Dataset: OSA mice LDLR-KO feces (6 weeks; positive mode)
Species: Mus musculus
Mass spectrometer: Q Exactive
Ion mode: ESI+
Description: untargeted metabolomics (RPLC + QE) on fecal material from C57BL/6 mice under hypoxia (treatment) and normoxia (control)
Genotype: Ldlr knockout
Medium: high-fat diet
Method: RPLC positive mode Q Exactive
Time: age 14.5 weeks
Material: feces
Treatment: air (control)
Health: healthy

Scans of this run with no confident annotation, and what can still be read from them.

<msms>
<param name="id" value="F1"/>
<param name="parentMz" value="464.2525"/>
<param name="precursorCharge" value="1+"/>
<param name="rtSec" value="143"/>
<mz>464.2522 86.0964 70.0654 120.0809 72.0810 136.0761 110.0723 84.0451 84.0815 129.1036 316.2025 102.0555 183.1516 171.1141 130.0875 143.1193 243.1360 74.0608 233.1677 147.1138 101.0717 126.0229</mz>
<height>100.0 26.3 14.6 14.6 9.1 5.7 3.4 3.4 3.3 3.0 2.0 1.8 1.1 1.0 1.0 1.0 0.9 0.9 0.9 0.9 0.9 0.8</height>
<assignment>"precursor" "C5H12N+" "C4H8N+" "C8H10N+" "C4H10N+" "C8H10NO+" "" "C4H6NO+" "C5H10N+" "" "" "C4H8NO2+" "" "" "" "" "" "" "" "" "" ""</assignment>
</msms>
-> Best ion formula, uncertain: C25H35N3NaO4+. This ion alone may not settle the call. Confidence 0.77.

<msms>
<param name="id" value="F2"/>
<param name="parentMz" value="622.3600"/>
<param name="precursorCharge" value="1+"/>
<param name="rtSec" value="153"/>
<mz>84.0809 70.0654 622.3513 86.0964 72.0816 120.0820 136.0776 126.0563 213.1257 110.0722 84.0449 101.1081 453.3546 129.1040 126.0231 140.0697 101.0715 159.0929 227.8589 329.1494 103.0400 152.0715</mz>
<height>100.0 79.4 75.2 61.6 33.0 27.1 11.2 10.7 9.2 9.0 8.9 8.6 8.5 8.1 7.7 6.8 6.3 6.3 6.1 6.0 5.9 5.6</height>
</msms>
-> By mass alone: 152.0715 C8H10NO2+, 101.1081 C5H13N2+, 101.0715 C4H9N2O+, 86.0964 C5H12N+, 84.0809 C5H10N+, 84.0449 C4H6NO+, 72.0816 C4H10N+, 70.0654 C4H8N+. Often a marker: 86.0964 (leucine or isoleucine immonium), 84.0809 (lysine or pipecolate immonium), 70.0654 (proline immonium); isomers are possible.

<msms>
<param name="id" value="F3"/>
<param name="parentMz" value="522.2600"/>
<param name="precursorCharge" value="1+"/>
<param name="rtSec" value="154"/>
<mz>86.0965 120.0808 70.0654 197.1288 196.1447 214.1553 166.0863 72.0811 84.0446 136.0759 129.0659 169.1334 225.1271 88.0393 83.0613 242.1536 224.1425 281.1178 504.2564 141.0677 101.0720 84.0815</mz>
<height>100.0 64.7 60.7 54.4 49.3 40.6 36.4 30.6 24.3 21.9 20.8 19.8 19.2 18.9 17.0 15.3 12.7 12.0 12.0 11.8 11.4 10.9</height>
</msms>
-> By mass alone: 120.0808 C8H10N+, 101.0720 C4H9N2O+, 88.0393 C3H6NO2+, 86.0965 C5H12N+, 84.0815 C5H10N+, 84.0446 C4H6NO+, 83.0613 C4H7N2+, 72.0811 C4H10N+, 70.0654 C4H8N+. Often a marker: 120.0808 (phenylalanine immonium), 86.0965 (leucine or isoleucine immonium), 84.0446 (glutamate or glutamine fragment); isomers are possible.

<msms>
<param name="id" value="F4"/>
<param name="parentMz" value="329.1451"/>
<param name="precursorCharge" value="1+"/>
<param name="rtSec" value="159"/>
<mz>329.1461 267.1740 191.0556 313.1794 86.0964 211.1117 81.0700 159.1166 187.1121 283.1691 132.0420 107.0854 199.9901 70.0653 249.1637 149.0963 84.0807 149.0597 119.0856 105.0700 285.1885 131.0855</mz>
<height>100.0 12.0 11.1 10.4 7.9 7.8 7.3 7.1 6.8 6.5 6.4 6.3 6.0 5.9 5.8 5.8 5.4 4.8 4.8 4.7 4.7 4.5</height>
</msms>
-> By mass alone: 159.1166 C12H15+, 131.0855 C10H11+, 119.0856 C9H11+, 107.0854 C8H11+, 105.0700 C8H9+, 86.0964 C5H12N+, 84.0807 C5H10N+, 81.0700 C6H9+, 70.0653 C4H8N+. Often a marker: 86.0964 (leucine or isoleucine immonium), 84.0807 (lysine or pipecolate immonium), 70.0653 (proline immonium); isomers are possible.

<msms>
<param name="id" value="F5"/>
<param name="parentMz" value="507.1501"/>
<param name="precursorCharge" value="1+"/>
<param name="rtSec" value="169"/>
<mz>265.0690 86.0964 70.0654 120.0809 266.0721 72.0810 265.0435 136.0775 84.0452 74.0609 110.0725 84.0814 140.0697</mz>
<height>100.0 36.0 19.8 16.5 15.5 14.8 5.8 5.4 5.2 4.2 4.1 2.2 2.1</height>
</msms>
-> By mass alone: 120.0809 C8H10N+, 86.0964 C5H12N+, 84.0452 C4H6NO+, 72.0810 C4H10N+, 70.0654 C4H8N+. Often a marker: 120.0809 (phenylalanine immonium), 86.0964 (leucine or isoleucine immonium), 70.0654 (proline immonium); isomers are possible.

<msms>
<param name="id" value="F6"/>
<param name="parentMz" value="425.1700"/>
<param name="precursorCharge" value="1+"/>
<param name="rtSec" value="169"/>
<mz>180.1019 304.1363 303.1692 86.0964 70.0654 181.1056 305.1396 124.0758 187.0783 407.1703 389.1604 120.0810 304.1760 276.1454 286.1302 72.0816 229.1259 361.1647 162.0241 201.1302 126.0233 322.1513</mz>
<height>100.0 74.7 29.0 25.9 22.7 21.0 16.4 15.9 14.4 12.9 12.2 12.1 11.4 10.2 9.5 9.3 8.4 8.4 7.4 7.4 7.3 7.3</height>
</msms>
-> By mass alone: 120.0810 C8H10N+, 86.0964 C5H12N+, 72.0816 C4H10N+, 70.0654 C4H8N+. Often a marker: 86.0964 (leucine or isoleucine immonium), 70.0654 (proline immonium); isomers are possible.

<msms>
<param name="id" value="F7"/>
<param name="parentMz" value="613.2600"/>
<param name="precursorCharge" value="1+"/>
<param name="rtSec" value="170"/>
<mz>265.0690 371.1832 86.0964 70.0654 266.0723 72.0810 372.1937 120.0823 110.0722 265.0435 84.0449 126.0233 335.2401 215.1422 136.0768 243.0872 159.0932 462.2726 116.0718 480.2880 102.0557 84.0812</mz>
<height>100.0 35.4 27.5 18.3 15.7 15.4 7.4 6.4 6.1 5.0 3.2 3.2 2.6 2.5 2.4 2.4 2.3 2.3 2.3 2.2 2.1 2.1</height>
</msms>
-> By mass alone: 86.0964 C5H12N+, 72.0810 C4H10N+, 70.0654 C4H8N+. Often a marker: 86.0964 (leucine or isoleucine immonium), 70.0654 (proline immonium); isomers are possible.

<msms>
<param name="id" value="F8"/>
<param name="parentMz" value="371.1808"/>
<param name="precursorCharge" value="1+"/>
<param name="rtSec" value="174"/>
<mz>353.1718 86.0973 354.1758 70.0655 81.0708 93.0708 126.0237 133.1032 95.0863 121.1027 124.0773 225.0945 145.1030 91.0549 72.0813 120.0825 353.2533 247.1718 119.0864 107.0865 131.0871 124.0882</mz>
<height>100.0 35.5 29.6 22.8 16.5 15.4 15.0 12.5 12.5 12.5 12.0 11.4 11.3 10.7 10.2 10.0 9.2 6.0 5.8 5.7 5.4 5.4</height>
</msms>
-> Mass differences fit H2O to 353.1718. By mass alone: 119.0864 C9H11+, 107.0865 C8H11+, 95.0863 C7H11+, 93.0708 C7H9+, 91.0549 C7H7+, 86.0973 C5H12N+, 81.0708 C6H9+, 72.0813 C4H10N+, 70.0655 C4H8N+. Often a marker: 86.0973 (leucine or isoleucine immonium), 70.0655 (proline immonium); isomers are possible.

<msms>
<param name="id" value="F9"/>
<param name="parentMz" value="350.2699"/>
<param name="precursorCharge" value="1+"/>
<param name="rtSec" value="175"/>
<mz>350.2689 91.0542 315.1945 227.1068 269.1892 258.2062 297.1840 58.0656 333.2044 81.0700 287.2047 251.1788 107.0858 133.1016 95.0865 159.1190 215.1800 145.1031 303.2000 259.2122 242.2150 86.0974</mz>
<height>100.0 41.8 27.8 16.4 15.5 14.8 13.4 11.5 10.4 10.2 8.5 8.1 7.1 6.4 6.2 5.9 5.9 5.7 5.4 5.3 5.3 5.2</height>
<assignment>"precursor" "C7H7+" "" "" "C19H25O+ (loss of C2H11NO2)" "C14H28NO3+ (loss of C7H8)" "" "C3H8N+" "" "C6H9+" "" "C19H23+ (loss of C2H13NO3)" "C8H11+" "C10H13+" "C7H11+" "" "C16H23+" "" "" "" "" "C5H12N+"</assignment>
</msms>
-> Best ion formula, uncertain: C21H36NO3+. Confidence 0.50.

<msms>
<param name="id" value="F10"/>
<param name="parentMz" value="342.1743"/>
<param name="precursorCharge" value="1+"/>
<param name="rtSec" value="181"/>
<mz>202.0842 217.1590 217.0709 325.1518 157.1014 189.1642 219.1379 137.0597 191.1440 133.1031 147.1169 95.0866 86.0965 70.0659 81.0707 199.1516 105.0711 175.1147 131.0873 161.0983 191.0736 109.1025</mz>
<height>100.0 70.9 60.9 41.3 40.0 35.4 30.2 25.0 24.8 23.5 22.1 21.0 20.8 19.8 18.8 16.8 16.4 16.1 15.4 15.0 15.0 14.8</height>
<assignment>"" "C15H21O+" "" "" "C12H13+" "C14H21+" "C14H19O2+" "C8H9O2+" "C13H19O+" "" "C11H15+" "C7H11+" "C5H12N+" "C4H8N+" "C6H9+" "C12H23S+" "" "C9H19OS+" "" "" "C8H15O3S+" ""</assignment>
</msms>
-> Composition C17H28NO4S+; not identified further. This scan alone may not settle the call. Confidence 0.92.

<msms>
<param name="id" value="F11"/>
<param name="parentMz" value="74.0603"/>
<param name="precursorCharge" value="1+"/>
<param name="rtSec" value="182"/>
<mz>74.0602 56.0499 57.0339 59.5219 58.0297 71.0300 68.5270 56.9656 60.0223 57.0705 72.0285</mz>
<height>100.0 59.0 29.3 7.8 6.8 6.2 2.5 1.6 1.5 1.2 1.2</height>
<assignment>"precursor" "C3H6N+ (loss of H2O)" "C3H5O+ (loss of NH3)" "" "C2H4NO+ (loss of CH4)" "" "" "" "" "" ""</assignment>
</msms>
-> Likely formula C3H7NO ([M+H]+, ion C3H8NO+). Confidence 0.99.
Ranked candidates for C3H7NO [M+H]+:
  Aminoacetone, CC(=O)CN (0.26)
  Propanamide, CCC(N)=O (0.04)
  3-Aminopropanal, NCCC=O (0.03)
  not listed (0.67)

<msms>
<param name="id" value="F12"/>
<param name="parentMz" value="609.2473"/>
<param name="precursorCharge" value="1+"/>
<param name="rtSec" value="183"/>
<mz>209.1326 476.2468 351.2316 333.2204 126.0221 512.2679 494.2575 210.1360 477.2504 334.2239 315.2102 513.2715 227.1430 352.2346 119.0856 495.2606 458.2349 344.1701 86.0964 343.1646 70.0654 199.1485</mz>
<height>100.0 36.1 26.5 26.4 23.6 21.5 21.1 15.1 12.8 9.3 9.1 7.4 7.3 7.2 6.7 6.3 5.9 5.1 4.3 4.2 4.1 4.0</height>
<assignment>"" "" "" "" "C2H8NO3S+" "C26H42NO7S+ (loss of H3NO3S)" "C23H44NO6S2+" "" "" "" "" "" "C16H19O+" "" "C9H11+" "" "" "" "C5H12N+" "" "C4H8N+" "C15H19+"</assignment>
</msms>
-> Likely formula C26H41NO10S2 ([M+NH4]+, ion C26H45N2O10S2+). Class: Steroids and steroid derivatives. This scan alone may not settle the call. Confidence 0.83.

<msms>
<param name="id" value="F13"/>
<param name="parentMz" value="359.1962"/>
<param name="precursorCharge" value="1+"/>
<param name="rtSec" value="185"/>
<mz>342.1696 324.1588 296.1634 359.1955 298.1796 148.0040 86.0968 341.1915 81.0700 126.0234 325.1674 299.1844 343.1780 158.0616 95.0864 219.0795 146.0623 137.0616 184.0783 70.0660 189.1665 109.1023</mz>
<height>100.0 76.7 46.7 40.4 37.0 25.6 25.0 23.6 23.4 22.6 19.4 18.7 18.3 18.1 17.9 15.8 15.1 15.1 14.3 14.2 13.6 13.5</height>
<assignment>"C20H24NO4+ (loss of NH3)" "C20H22NO3+ (loss of H2O + NH3)" "C19H22NO2+ (loss of CH5NO2)" "precursor" "C19H24NO2+ (loss of CH3NO2)" "" "C5H12N+" "" "C6H9+" "" "C20H23NO3+•" "" "C20H25NO4+•" "" "C7H11+" "" "" "" "" "C4H8N+" "" "C8H13+"</assignment>
</msms>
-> Likely formula C20H26N2O4 ([M+H]+, ion C20H27N2O4+). Confidence 0.71.

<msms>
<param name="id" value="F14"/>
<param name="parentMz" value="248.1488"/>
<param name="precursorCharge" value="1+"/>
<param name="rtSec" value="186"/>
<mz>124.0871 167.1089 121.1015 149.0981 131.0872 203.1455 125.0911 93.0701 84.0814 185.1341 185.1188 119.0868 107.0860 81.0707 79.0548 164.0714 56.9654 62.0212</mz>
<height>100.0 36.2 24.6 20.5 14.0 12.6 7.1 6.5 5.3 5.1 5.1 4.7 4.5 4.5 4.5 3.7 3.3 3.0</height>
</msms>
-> Composition C11H22NO5+; not identified further. This scan alone may not settle the call.

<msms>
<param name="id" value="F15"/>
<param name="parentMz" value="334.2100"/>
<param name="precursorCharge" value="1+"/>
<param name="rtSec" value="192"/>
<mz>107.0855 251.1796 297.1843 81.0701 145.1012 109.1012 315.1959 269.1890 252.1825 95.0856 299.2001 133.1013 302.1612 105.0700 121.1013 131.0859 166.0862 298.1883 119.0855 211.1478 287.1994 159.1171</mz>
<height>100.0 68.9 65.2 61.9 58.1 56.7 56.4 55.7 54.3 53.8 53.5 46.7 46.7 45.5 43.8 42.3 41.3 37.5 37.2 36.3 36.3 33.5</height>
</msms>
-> Mass differences fit 2 H2O to 298.1883. By mass alone: 133.1013 C10H13+, 131.0859 C10H11+, 121.1013 C9H13+, 119.0855 C9H11+, 109.1012 C8H13+, 107.0855 C8H11+, 105.0700 C8H9+, 95.0856 C7H11+, 81.0701 C6H9+.
